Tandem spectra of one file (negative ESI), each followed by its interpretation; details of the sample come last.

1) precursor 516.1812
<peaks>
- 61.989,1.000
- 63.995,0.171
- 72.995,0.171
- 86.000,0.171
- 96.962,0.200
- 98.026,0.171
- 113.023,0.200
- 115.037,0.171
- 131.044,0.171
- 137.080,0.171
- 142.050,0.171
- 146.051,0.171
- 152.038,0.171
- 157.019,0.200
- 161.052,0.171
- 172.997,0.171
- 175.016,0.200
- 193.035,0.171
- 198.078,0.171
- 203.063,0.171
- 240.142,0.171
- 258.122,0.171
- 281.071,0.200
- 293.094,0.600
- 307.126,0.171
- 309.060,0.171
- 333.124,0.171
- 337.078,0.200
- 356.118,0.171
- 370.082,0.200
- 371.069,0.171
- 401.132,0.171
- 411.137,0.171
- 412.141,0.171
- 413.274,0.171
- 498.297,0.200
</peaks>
Low-mass fragments fit 98.026 C4H4NO2-, 72.995 C2HO3-. The spectrum may be mixed. RT = 473 s

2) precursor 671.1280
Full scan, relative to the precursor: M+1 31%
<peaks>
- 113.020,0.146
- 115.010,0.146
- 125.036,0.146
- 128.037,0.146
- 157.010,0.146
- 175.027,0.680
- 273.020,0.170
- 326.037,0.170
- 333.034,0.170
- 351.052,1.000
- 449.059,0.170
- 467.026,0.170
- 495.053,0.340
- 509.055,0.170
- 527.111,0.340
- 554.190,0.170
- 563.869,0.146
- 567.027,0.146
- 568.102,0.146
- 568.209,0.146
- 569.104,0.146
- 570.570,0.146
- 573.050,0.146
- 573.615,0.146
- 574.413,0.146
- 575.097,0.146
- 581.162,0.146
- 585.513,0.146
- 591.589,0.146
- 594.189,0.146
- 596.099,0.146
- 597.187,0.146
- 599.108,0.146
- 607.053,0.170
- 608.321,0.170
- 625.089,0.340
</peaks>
Neutral losses: C2H6O to 625.089, C2H5NO2 to 596.099. RT = 473 s

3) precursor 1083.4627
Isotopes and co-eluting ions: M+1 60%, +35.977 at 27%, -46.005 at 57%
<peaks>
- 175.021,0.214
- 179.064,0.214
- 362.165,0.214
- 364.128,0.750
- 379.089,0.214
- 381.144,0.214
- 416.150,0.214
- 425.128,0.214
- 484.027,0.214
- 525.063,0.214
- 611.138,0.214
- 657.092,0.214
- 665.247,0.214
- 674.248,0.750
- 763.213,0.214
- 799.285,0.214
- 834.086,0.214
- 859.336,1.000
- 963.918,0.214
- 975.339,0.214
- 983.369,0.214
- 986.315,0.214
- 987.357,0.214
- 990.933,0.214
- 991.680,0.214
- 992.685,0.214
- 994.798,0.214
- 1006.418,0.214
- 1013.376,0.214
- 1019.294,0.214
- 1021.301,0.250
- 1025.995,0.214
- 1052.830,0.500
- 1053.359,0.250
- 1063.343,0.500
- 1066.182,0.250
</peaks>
Ion formula probably C52H75O24-. RT = 474 s

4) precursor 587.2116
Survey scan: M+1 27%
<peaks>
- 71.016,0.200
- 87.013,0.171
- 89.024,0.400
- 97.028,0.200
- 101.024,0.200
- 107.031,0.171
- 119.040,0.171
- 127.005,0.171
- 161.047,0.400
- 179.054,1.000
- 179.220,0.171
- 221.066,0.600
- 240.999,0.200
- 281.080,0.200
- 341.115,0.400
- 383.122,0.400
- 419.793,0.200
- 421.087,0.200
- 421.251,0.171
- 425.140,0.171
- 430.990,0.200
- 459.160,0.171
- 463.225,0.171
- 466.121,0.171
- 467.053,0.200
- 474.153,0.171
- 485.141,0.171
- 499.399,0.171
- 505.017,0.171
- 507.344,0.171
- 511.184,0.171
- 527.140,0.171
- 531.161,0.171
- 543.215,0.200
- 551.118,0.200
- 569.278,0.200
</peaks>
Low-mass fragments fit 127.005 C5H3O4-, 89.024 C3H5O3-, 71.016 C3H3O2-. Possible markers: 89.024 (lactate). RT = 475 s

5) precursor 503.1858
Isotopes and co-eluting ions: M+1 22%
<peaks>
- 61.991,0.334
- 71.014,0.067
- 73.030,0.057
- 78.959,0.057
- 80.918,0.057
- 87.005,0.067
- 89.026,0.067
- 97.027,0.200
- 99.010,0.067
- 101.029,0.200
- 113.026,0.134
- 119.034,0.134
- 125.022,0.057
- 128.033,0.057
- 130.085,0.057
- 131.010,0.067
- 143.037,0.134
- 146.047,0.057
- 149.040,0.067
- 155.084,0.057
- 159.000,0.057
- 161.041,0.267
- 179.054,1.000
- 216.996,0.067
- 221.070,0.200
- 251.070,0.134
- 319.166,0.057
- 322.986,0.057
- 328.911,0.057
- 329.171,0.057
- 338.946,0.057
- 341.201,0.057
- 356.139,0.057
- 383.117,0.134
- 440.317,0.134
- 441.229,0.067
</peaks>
Low-mass fragments fit 113.026 C5H5O3-, 73.030 C3H5O2-, 71.014 C3H3O2-. RT = 476 s

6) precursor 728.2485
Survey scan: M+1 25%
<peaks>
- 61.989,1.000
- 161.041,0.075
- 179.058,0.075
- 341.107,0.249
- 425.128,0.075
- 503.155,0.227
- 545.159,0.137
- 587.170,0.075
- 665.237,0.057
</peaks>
Ranked ion formulas (unconfirmed): C43H38NO10- (89% of fragment height). RT = 476 s

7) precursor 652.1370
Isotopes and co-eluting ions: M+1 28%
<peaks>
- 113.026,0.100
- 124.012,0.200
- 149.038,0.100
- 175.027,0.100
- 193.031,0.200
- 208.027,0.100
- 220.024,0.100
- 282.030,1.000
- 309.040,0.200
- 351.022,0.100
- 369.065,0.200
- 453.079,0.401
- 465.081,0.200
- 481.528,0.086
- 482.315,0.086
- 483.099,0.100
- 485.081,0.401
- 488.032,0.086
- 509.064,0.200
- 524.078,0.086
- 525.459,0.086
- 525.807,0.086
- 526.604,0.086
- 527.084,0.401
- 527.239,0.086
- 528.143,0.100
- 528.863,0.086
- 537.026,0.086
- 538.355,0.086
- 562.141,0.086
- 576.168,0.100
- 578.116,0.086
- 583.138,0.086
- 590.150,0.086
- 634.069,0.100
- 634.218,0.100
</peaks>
Low-mass fragments fit 113.026 C5H5O3-. Ranked ion formulas (unconfirmed): C23H31N3O17P- (93% of fragment height). RT = 479 s

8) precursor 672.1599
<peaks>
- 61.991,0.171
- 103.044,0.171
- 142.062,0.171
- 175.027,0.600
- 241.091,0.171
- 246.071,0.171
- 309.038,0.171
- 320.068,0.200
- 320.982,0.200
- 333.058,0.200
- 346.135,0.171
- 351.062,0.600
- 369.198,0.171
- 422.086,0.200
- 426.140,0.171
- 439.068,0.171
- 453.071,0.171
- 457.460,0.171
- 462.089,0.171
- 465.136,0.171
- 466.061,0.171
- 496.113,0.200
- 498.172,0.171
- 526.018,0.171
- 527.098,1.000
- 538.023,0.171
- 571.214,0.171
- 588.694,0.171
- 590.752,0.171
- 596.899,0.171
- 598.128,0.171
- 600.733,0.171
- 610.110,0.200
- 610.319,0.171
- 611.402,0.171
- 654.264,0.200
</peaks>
Low-mass fragments fit 142.062 C5H8N3O2-. Ranked ion formulas (unconfirmed): C24H34NO21- (58% of fragment height). RT = 481 s

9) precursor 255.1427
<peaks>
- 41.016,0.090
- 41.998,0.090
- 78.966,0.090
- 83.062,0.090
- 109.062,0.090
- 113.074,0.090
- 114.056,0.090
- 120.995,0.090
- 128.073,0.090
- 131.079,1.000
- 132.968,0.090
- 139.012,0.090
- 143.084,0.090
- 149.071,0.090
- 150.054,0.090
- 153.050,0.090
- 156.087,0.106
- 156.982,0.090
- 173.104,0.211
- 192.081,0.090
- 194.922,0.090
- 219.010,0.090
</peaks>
Low-mass fragments fit 83.062 C4H7N2-. RT = 482 s

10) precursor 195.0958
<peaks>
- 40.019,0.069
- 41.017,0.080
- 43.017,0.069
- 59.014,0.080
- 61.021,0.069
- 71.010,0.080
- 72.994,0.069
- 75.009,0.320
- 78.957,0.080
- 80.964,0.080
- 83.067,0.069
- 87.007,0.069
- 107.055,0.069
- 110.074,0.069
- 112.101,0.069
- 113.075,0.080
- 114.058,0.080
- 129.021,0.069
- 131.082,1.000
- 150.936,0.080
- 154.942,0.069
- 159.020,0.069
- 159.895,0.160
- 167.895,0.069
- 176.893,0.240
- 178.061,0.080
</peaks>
Neutral losses: CH2O2 + H2O to 131.082. Low-mass fragments fit 40.019 C2H2N-. RT = 483 s

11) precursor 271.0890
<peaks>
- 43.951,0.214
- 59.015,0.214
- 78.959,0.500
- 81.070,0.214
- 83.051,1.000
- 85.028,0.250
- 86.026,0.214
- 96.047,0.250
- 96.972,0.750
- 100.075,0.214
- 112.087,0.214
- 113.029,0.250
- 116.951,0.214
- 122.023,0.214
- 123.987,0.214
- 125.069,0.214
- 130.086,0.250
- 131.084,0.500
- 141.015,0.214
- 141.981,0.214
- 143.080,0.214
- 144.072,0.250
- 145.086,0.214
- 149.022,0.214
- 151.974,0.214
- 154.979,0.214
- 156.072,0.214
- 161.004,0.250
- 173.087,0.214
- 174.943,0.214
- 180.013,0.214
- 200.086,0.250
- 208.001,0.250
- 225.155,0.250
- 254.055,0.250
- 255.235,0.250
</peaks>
Low-mass fragments fit 86.026 C3H4NO2-, 59.015 C2H3O2-. RT = 483 s

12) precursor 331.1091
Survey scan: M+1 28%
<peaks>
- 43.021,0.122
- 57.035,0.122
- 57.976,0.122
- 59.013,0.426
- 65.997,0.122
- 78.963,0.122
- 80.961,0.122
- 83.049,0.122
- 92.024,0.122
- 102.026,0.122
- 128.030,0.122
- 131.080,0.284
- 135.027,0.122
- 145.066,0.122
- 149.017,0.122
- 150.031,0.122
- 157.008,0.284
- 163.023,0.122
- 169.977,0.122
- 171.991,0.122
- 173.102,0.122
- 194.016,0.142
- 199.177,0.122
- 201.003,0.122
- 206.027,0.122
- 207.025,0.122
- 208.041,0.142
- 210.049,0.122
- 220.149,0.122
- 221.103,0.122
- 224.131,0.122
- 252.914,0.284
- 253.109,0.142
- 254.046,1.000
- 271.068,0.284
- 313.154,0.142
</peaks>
Neutral losses: C8H13NO5 to 128.030. Low-mass fragments fit 59.013 C2H3O2-, 57.035 C3H5O-, 43.021 C2H3O-. RT = 483 s

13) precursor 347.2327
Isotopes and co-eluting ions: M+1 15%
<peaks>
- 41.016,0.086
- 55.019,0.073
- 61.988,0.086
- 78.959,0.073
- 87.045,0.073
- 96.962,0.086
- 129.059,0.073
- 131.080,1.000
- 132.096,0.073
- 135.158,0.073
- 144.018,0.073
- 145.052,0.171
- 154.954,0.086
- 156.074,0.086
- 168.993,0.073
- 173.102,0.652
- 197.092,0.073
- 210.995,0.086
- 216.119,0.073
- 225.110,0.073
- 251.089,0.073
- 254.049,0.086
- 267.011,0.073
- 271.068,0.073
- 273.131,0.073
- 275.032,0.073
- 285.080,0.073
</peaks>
Low-mass fragments fit 87.045 C4H7O2-, 55.019 C3H3O-. RT = 483 s

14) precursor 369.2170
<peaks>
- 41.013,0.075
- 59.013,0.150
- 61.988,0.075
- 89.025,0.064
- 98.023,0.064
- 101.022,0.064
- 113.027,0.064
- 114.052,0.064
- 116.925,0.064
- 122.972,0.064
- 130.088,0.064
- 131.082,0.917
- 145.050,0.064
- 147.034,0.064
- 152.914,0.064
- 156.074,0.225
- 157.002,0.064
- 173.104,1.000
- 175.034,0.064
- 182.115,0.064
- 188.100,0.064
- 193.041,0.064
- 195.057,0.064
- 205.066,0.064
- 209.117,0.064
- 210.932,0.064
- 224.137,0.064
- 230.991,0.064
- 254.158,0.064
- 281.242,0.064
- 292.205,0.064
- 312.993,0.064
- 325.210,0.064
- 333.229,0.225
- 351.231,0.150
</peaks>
Low-mass fragments fit 131.082 C5H11N2O2-, 89.025 C3H5O3-, 59.013 C2H3O2-. RT = 483 s

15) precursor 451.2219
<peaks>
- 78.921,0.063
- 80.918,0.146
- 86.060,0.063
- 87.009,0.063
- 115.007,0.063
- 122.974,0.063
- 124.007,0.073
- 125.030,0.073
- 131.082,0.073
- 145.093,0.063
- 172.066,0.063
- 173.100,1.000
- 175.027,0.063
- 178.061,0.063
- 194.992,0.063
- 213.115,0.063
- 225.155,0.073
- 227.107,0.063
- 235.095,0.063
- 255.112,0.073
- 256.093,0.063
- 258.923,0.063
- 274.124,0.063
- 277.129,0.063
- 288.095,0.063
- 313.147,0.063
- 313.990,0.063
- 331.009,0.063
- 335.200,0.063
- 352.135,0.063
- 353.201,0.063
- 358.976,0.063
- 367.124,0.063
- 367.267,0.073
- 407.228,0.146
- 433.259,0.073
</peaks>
Low-mass fragments fit 131.082 C5H11N2O2-, 87.009 C3H3O3-. The spectrum may be mixed. RT = 483 s

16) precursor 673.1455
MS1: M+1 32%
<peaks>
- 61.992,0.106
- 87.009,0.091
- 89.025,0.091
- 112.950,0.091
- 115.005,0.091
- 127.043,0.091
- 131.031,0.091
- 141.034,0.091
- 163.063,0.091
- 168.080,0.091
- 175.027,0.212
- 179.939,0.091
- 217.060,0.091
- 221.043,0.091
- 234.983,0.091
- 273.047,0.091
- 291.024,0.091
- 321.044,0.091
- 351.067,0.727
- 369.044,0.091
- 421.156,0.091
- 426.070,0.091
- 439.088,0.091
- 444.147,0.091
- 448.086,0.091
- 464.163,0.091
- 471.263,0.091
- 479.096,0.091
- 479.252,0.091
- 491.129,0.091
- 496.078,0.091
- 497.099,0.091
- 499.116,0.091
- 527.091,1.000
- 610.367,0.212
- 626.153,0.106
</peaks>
Neutral losses: C6H10O4 to 527.091. Low-mass fragments fit 115.005 C4H3O4-, 89.025 C3H5O3-, 87.009 C3H3O3-. RT = 484 s

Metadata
Sample origin: Haliotis discus hannai
Mass spectrometer: ABI Sciex 5600 TripleTOF
Material: hepatopancreas
Treatment: 31 °C acute heat for 3 hours
Method: negative ion mode, HILIC
Acclimation: 30 °C for 62 days
Run details: heat exposure: group H exposure to 31°C for 3hours; chromatography: HILIC; Acquity UPLC BEH Amide (100 x 2.1mm, 1.7µm)
Data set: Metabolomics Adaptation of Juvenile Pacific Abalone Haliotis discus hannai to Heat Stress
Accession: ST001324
